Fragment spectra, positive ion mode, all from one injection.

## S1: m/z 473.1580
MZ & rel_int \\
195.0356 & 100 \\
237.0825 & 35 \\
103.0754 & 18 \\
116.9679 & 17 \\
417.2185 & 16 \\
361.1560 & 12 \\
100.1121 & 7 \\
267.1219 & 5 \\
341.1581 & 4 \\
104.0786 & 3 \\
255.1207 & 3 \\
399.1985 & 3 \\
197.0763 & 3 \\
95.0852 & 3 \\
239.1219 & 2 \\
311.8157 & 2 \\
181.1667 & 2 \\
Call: Tentative formulas, best first: C20H29N2O9S+ (72% of fragment height). By mass alone: 103.0754 C5H11O2+, 100.1121 C6H14N+. Retention time: 4776 s.

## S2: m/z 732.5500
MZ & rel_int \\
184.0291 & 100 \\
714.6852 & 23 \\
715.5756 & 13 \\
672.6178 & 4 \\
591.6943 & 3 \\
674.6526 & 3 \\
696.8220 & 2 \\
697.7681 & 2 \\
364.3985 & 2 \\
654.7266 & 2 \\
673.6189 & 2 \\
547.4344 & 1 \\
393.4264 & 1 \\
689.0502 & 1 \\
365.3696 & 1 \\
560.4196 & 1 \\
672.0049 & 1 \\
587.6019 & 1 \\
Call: Ion formula probably C40H79NO8P+. This scan alone may not settle the call. Retention time: 4789 s.
Peaks:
- 184.0291 = C8H9O3P+•

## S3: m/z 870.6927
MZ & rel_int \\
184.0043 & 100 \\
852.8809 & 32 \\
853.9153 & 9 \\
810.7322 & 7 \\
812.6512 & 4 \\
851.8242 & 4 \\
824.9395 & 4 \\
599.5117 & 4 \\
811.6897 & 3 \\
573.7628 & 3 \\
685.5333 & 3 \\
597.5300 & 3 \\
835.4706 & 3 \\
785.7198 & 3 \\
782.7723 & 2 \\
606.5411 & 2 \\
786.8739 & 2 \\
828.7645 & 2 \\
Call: Ion formula probably C50H97NO8P+. Retention time: 4800 s.

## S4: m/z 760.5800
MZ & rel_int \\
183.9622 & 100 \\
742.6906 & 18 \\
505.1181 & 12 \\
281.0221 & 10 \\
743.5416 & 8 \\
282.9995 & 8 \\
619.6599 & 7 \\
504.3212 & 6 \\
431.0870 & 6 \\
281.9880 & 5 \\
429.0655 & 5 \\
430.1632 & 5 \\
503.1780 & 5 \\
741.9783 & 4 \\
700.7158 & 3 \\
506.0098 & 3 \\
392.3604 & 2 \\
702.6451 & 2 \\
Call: Ion formula probably C42H83NO8P+. This scan alone may not settle the call. Retention time: 4803 s.

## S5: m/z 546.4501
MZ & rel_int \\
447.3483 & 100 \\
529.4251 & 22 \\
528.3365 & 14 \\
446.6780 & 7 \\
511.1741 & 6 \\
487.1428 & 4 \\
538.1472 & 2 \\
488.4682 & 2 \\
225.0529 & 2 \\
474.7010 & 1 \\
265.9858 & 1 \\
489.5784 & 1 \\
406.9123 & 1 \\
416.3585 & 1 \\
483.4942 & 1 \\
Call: Tentative formulas, best first: C34H60NO4+ (41% of fragment height). The first would be C34H56O4 as [M+NH4]+. Under C34H60NO4+: peaks explained: 529.4251 C34H57O4+, 447.3483 C28H47O4+. Neutral losses: NH3 to 529.4251. Retention time: 4809 s.

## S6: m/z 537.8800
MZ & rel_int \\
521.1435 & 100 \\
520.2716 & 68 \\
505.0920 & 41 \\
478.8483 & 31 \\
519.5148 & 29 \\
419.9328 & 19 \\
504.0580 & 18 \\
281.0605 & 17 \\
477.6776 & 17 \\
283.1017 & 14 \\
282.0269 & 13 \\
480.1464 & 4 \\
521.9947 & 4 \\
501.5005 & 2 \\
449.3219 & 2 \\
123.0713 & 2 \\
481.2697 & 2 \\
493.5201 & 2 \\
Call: Likely inorganic or metal-containing ion. This scan alone may not settle the call. Retention time: 4822 s.

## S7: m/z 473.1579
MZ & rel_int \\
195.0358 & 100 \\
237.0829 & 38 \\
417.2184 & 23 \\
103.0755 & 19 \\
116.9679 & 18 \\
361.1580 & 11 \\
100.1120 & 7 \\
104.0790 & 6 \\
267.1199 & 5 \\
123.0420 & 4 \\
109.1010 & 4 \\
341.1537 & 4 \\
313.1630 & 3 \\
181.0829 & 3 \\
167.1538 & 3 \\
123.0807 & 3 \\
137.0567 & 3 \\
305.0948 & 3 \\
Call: By mass alone: 103.0755 C5H11O2+, 100.1120 C6H14N+. Retention time: 4837 s.

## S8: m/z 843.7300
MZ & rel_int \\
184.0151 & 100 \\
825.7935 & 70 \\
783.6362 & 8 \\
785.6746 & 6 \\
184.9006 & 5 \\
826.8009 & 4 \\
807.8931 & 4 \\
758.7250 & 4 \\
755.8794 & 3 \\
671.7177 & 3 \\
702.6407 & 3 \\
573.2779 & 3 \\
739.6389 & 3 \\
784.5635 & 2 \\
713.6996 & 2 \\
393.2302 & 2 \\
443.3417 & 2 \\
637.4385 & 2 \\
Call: Tentatively the lipid SM 44:1;O2 (C49H100N2O6P, [M]+). Retention time: 4855 s.
Peaks:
- 184.0151 = C7H7NO3P+
- 785.6746 = C47H94O6P+ loss of C2H6N2

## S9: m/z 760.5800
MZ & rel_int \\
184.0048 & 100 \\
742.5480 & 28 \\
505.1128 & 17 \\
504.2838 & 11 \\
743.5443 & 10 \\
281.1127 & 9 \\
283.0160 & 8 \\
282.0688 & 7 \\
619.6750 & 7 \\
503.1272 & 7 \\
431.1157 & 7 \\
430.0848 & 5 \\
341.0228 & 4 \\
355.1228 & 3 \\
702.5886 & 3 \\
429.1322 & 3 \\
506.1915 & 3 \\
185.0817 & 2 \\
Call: Ion formula probably C42H83NO8P+. This scan alone may not settle the call. Retention time: 4863 s.

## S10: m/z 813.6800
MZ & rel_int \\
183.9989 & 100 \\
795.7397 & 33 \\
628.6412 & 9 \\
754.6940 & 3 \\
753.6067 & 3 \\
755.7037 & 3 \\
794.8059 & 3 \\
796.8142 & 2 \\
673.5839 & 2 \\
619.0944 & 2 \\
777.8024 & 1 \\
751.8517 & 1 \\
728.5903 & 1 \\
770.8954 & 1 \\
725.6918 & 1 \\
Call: Ion formula probably C47H94N2O6P+. This scan alone may not settle the call. Retention time: 4879 s.

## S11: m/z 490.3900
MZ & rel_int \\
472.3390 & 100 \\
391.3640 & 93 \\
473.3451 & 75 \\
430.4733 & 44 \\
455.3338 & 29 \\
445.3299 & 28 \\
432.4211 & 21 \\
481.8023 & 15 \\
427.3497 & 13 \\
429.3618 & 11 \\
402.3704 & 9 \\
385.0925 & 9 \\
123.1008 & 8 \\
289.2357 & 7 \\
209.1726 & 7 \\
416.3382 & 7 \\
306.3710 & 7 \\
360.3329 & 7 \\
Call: Ion formula probably C30H52NO4+. This scan alone may not settle the call. Retention time: 4884 s.

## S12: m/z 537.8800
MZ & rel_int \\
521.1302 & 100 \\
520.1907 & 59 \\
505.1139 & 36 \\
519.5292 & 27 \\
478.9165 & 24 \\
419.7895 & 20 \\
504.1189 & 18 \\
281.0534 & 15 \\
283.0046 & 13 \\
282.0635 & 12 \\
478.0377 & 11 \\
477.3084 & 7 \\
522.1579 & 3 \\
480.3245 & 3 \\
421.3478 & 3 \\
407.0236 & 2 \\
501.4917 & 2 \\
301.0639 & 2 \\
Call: Likely inorganic or metal-containing ion. This scan alone may not settle the call. Retention time: 4885 s.

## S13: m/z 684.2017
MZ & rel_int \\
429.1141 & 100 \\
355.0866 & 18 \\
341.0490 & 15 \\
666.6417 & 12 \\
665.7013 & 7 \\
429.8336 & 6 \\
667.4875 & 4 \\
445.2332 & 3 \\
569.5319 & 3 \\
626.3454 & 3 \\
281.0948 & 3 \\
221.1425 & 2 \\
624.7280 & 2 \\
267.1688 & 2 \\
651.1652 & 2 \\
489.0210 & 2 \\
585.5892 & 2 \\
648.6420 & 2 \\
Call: Likely siloxane background ion. This scan alone may not settle the call. Retention time: 4917 s.

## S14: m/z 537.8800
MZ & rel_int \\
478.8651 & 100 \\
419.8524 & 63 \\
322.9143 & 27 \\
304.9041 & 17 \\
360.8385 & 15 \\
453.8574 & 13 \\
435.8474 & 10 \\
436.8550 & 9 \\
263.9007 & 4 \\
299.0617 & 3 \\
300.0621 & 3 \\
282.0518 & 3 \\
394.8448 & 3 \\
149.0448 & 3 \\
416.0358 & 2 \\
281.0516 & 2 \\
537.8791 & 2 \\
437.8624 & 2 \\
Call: Likely inorganic or metal-containing ion. Retention time: 4943 s.

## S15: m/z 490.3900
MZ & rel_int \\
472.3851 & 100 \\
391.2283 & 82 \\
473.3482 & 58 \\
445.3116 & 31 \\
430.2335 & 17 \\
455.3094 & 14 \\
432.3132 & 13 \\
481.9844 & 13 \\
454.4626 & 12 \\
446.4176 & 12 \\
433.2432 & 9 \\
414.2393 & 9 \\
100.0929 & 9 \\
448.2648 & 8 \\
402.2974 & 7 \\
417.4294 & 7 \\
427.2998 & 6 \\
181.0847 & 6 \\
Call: Ion formula probably C30H52NO4+. This scan alone may not settle the call. Retention time: 4948 s.

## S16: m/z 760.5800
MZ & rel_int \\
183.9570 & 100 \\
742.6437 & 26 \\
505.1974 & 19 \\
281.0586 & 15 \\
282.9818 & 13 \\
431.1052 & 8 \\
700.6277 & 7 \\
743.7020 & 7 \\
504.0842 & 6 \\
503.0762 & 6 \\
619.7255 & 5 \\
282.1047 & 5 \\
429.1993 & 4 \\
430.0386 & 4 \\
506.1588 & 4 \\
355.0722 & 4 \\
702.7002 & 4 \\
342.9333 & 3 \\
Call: Ion formula probably C42H83NO8P+. This scan alone may not settle the call. Retention time: 4988 s.

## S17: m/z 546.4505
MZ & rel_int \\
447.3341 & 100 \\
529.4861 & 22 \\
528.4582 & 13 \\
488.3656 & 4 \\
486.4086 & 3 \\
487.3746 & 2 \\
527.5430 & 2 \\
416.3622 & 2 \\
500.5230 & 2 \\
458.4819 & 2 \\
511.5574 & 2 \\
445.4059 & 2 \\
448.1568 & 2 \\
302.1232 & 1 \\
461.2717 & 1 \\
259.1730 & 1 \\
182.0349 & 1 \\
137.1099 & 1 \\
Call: Ion formula probably C34H60NO4+. This scan alone may not settle the call. Retention time: 4993 s.
Peaks:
- 447.3341 = C27H45NO4+•

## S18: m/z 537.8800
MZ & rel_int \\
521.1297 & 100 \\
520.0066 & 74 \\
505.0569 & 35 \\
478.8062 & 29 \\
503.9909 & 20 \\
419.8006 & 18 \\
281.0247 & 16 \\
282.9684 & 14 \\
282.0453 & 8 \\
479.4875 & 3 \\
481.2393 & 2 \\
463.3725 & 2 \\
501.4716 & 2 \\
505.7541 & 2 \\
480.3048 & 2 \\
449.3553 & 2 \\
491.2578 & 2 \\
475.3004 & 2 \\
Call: Likely inorganic or metal-containing ion. This scan alone may not settle the call. Retention time: 5006 s.

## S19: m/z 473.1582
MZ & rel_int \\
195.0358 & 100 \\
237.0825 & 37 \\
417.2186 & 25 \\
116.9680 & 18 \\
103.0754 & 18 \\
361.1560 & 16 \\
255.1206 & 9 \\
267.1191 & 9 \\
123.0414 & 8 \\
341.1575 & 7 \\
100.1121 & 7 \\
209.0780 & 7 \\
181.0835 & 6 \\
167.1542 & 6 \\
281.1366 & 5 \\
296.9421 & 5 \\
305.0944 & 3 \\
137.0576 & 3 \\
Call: By mass alone: 167.1542 C10H19N2+, 103.0754 C5H11O2+, 100.1121 C6H14N+. Retention time: 5021 s.

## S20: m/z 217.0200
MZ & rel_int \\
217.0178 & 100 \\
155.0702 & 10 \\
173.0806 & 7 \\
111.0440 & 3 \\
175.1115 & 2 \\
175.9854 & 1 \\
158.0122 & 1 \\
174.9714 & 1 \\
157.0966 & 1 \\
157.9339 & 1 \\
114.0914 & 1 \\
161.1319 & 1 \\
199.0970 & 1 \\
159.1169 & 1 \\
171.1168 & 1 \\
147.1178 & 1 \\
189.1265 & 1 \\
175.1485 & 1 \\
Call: No confident match or formula. Retention time: 5051 s.

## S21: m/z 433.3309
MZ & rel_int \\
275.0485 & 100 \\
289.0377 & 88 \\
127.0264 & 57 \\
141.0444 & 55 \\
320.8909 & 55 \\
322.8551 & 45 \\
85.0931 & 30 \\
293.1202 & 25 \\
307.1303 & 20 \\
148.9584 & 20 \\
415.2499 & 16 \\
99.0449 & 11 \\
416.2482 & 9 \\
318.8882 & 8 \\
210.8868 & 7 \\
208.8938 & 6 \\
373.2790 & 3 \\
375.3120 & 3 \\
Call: By mass alone: 141.0444 C9H5N2+, 99.0449 C5H7O2+. Retention time: 5059 s.

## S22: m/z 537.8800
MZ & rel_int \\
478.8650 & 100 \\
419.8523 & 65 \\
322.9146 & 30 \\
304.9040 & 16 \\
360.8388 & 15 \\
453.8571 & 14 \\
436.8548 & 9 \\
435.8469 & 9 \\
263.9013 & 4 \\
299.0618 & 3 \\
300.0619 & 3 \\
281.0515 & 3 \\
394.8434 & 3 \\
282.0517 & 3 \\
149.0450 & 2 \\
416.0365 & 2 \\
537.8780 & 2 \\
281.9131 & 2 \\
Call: Likely inorganic or metal-containing ion. Retention time: 5067 s.

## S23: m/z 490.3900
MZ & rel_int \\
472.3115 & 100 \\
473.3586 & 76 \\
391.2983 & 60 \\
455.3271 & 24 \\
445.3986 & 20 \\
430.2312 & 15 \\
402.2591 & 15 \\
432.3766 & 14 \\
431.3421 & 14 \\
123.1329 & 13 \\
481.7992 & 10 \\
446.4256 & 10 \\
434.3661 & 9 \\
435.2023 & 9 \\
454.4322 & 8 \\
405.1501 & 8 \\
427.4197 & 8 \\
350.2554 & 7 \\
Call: Ion formula probably C30H52NO4+. This scan alone may not settle the call. Retention time: 5071 s.

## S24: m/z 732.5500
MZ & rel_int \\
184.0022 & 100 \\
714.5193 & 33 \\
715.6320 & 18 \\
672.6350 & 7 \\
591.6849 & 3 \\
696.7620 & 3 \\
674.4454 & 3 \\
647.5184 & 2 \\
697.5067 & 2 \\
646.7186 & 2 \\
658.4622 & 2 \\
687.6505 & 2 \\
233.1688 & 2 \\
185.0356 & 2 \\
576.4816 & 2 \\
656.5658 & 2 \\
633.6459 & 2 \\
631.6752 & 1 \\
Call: Tentative formulas, best first: C40H79NO8P+ (53% of fragment height). Retention time: 5103 s.

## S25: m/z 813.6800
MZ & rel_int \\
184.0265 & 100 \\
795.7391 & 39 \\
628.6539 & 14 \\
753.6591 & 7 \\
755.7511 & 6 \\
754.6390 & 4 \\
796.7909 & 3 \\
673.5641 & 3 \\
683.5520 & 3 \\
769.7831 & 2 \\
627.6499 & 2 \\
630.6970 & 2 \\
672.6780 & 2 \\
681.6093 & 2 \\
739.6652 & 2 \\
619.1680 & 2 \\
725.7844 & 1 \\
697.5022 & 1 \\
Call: Ion formula probably C47H94N2O6P+. This scan alone may not settle the call. Retention time: 5125 s.

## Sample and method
Organism or sample type: Mus musculus
Mass spectrometer: LTQ Orbitrap Velos
Preparation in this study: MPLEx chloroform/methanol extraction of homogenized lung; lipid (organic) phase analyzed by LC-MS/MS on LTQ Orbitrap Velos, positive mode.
Run details: method: lipidomics LC-MS/MS positive mode, LTQ Orbitrap Velos; time: 2 days; material: lung
Project: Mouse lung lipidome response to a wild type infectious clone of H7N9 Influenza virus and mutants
